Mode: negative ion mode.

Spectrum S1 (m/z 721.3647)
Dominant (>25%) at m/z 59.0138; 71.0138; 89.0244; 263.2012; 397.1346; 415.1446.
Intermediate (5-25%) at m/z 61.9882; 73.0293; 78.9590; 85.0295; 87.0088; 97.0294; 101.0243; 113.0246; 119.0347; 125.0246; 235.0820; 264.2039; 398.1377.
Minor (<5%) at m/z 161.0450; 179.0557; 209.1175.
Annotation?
Tentative composition C34H57O16-. Energy setting: 27.5.

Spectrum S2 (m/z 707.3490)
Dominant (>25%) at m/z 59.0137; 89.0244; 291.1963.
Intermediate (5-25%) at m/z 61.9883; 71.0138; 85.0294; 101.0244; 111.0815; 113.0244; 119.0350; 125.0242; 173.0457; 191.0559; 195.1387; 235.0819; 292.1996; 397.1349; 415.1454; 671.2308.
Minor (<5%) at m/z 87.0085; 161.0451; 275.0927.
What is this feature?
Tentative composition C33H55O16-. (p = 0.59). Energy setting: 27.5.

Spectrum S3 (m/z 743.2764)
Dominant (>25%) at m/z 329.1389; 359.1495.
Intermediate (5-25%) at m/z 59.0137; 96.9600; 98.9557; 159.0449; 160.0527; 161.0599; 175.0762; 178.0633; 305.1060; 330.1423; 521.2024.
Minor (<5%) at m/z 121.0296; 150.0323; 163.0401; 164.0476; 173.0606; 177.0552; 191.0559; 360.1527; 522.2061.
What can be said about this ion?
Peaks explained: 521.2024 C26H33O11-, 177.0552 C10H9O3-, 175.0762 C11H11O2-, 163.0401 C9H7O3-, 159.0449 C10H7O2-, 59.0137 C2H3O2-. The ion is C34H47O18-. Energy setting: 27.5.

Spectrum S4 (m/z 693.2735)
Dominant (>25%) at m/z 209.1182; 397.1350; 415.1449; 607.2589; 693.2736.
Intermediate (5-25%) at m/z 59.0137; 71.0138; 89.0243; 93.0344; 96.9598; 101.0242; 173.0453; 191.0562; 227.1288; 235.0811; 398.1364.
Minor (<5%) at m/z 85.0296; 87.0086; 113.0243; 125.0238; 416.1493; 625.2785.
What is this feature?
By mass alone: 113.0243 C5H5O3-, 101.0242 C4H5O3-, 93.0344 C6H5O-, 89.0243 C3H5O3-, 85.0296 C4H5O2-, 71.0138 C3H3O2-, 59.0137 C2H3O2-. Possible markers: 89.0243 (lactate). No formula scored well. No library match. Energy setting: 27.5.

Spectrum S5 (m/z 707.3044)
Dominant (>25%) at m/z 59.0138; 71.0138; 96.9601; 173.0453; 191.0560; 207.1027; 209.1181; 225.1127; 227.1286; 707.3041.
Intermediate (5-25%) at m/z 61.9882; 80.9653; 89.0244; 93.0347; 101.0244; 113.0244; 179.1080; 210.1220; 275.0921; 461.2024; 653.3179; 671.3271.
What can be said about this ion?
By mass alone: 113.0244 C5H5O3-, 101.0244 C4H5O3-, 93.0347 C6H5O-, 89.0244 C3H5O3-, 71.0138 C3H3O2-, 59.0138 C2H3O2-. Possible markers: 113.0244 (hexuronic acid or hexose fragment), 93.0347 (phenolate), 89.0244 (lactate). No formula scored well. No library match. Energy setting: 27.5.

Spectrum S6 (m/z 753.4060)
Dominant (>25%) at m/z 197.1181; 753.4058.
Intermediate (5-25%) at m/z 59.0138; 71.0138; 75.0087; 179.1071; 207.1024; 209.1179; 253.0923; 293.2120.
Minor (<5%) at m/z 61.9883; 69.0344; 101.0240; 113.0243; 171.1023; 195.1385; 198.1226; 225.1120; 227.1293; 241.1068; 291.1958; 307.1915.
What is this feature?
Tentative composition C39H61O14-. (p = 0.56). Energy setting: 27.5.

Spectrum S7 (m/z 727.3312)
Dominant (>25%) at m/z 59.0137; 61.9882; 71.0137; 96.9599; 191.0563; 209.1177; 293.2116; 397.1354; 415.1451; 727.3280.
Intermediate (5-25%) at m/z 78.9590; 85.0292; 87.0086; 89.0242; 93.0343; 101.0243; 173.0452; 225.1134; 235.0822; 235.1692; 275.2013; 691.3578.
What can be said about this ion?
Neutral losses: HCl to 691.3578. By mass alone: 101.0243 C4H5O3-, 89.0242 C3H5O3-, 87.0086 C3H3O3-, 85.0292 C4H5O2-, 71.0137 C3H3O2-, 59.0137 C2H3O2-. Possible markers: 89.0242 (lactate). No formula scored well. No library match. Energy setting: 27.5.

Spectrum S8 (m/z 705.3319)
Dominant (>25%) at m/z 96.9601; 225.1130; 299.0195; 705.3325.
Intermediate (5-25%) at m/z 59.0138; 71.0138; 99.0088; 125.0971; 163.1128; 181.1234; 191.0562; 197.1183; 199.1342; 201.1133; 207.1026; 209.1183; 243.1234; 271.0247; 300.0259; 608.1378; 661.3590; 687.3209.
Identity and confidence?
By mass alone: 125.0971 C8H13O-, 99.0088 C4H3O3-, 71.0138 C3H3O2-, 59.0138 C2H3O2-. No formula scored well. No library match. Energy setting: 27.5.

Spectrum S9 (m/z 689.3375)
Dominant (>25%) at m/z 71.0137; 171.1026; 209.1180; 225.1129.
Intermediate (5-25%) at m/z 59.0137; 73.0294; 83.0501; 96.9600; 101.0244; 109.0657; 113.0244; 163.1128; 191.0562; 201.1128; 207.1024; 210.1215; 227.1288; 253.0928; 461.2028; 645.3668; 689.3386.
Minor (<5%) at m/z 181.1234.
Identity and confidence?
Tentative composition C33H53O15-. (p = 0.81). Energy setting: 27.5.

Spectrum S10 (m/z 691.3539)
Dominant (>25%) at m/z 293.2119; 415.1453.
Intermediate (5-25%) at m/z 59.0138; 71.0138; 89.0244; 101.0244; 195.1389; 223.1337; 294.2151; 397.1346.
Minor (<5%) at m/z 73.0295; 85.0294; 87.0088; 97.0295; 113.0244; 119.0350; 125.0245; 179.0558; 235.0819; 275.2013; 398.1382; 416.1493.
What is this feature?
Tentative composition C33H55O15-. (p = 0.80). Energy setting: 27.5.

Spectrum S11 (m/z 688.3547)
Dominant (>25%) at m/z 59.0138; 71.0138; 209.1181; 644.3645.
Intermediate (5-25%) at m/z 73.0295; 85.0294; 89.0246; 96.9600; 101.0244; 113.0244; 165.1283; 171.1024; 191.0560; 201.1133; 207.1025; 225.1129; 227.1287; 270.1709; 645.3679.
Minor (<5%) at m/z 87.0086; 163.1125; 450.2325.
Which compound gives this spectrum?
By mass alone: 113.0244 C5H5O3-, 101.0244 C4H5O3-, 89.0246 C3H5O3-, 85.0294 C4H5O2-, 73.0295 C3H5O2-, 71.0138 C3H3O2-, 59.0138 C2H3O2-. No formula scored well. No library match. Energy setting: 27.5.

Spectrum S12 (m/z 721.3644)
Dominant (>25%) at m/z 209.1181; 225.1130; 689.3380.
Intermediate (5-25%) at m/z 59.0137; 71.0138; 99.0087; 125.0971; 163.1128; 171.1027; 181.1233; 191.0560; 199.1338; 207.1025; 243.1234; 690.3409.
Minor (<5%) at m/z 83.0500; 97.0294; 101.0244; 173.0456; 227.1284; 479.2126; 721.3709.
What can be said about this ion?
Neutral losses: CH4O to 689.3380. Ion C34H57O16-, likely [M-H]- of C34H58O16; structure open. (p = 0.80). Energy setting: 27.5.

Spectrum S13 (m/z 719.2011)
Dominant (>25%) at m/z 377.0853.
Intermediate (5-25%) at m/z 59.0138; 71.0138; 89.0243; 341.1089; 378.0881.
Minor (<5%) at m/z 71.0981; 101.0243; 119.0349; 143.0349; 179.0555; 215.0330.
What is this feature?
By mass alone: 89.0243 C3H5O3-, 71.0138 C3H3O2-, 59.0138 C2H3O2-. No formula scored well. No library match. Energy setting: 27.5.

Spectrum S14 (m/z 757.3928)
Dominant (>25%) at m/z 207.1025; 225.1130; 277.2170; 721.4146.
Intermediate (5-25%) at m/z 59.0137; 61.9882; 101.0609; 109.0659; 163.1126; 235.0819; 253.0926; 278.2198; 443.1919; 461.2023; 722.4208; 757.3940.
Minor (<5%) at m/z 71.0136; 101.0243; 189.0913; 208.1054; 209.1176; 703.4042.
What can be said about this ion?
By mass alone: 109.0659 C7H9O-, 101.0609 C5H9O2-, 59.0137 C2H3O2-. No formula scored well. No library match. Energy setting: 27.5.

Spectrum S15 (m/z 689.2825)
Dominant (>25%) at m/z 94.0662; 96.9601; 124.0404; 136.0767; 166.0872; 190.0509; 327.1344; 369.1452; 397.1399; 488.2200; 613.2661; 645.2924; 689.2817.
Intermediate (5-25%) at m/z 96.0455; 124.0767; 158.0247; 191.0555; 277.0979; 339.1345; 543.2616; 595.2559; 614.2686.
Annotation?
Neutral losses: CO2 to 645.2924. By mass alone: 136.0767 C8H10NO-, 124.0767 C7H10NO-, 124.0404 C6H6NO2-, 96.0455 C5H6NO-, 94.0662 C6H8N-. No formula scored well. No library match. Energy setting: 27.5.

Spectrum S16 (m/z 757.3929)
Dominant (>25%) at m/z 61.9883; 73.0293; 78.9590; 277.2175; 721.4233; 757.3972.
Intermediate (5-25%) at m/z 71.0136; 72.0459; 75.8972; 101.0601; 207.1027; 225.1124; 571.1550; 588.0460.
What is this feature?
By mass alone: 73.0293 C3H5O2-, 72.0459 C3H6NO-, 71.0136 C3H3O2-. No formula scored well. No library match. Energy setting: 27.5.

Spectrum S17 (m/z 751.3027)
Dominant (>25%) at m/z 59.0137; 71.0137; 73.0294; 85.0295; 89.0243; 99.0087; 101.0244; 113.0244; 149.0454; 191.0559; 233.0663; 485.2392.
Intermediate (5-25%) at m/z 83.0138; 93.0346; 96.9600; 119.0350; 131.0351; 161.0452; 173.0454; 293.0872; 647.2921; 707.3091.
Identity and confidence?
Ion C33H51O19-, likely [M-H]- of C33H52O19; structure open. (p = 0.81). Energy setting: 27.5.

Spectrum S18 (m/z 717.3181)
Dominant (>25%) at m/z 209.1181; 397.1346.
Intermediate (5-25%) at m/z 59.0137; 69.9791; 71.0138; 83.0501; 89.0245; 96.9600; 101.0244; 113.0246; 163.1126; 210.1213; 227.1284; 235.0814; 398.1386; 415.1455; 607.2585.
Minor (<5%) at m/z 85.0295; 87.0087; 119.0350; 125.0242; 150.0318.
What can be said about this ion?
By mass alone: 113.0246 C5H5O3-, 101.0244 C4H5O3-, 89.0245 C3H5O3-, 83.0501 C5H7O-, 71.0138 C3H3O2-, 59.0137 C2H3O2-. No formula scored well. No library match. Energy setting: 27.5.

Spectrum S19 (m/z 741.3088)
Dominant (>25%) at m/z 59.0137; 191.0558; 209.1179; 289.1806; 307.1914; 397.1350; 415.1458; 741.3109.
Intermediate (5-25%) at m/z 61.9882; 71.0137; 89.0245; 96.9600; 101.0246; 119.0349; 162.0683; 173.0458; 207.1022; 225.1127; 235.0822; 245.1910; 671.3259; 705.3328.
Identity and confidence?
Neutral losses: HCl to 705.3328. By mass alone: 101.0246 C4H5O3-, 89.0245 C3H5O3-, 71.0137 C3H3O2-, 59.0137 C2H3O2-. No formula scored well. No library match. Energy setting: 27.5.

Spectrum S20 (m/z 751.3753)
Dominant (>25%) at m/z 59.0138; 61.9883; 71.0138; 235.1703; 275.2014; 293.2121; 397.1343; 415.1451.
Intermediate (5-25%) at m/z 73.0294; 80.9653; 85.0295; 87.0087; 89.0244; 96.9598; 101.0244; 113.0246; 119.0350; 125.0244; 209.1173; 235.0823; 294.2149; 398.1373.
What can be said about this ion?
By mass alone: 125.0244 C6H5O3-, 113.0246 C5H5O3-, 101.0244 C4H5O3-, 89.0244 C3H5O3-, 85.0295 C4H5O2-, 73.0294 C3H5O2-, 71.0138 C3H3O2-, 59.0138 C2H3O2-. Possible markers: 89.0244 (lactate). No formula scored well. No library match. Energy setting: 27.5.

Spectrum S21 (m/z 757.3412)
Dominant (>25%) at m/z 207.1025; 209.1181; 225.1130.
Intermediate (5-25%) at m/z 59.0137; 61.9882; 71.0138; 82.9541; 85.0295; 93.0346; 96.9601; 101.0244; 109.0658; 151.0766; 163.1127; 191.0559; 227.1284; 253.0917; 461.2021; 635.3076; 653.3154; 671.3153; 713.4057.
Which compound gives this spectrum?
Fragment formulas: 225.1130 C12H17O4-, 209.1181 C12H17O3-, 207.1025 C12H15O3-, 191.0559 C7H11O6-, 71.0138 C3H3O2-, 59.0137 C2H3O2-. Tentative composition C34H58ClO16-. (p = 0.56). Energy setting: 27.5.

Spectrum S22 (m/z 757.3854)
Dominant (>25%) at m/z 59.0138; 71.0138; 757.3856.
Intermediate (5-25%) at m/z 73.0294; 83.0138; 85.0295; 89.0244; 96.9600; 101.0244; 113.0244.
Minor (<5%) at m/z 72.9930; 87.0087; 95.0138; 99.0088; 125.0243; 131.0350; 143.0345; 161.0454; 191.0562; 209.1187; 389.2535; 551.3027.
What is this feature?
By mass alone: 113.0244 C5H5O3-, 101.0244 C4H5O3-, 89.0244 C3H5O3-, 85.0295 C4H5O2-, 83.0138 C4H3O2-, 73.0294 C3H5O2-, 71.0138 C3H3O2-, 59.0138 C2H3O2-. Possible markers: 113.0244 (hexuronic acid or hexose fragment), 89.0244 (lactate). Formula candidates: C38H61O13S- (94% of fragment height). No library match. Energy setting: 27.5.

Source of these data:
Source given for the study: Calystegia hederacea
MS platform: Q Exactive
Data set: Reference metabolome of Calystegia hederacea, several tissues, redundant spectra removed
